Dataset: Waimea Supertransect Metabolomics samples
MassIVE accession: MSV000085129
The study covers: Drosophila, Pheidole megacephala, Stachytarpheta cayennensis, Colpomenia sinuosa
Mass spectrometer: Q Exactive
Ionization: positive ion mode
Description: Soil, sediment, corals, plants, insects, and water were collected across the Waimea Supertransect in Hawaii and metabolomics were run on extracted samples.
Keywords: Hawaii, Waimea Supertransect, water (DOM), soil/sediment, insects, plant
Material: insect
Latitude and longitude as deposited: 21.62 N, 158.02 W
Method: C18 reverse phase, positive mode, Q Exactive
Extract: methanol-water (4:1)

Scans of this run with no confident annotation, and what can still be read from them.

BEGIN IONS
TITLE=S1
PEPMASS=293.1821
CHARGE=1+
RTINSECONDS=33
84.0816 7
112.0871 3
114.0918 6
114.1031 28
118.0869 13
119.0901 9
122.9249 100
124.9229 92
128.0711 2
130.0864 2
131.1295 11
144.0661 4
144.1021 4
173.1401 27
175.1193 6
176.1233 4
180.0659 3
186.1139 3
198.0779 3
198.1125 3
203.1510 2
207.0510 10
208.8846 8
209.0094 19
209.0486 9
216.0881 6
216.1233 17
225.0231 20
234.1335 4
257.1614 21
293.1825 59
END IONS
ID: Ion formula C11H25N4O5+; adduct and structure open. This scan alone may not settle the call. Much of the strong signal is not assigned to this ion.

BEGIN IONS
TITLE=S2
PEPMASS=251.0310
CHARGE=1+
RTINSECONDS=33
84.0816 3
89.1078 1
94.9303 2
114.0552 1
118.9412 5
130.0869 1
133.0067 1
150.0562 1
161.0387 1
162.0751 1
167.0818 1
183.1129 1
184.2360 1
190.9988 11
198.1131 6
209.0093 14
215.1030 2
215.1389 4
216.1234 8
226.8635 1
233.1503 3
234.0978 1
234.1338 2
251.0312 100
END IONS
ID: No confident match or formula.

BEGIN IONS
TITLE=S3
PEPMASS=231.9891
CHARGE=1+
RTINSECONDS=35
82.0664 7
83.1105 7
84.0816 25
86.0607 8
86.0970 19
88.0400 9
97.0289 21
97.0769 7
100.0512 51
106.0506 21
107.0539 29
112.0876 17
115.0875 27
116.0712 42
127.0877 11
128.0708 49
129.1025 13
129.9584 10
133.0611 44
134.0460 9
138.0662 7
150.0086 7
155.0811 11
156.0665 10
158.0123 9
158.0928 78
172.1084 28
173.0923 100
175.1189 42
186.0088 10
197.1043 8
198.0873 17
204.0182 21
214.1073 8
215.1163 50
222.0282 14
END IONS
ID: No annotation.
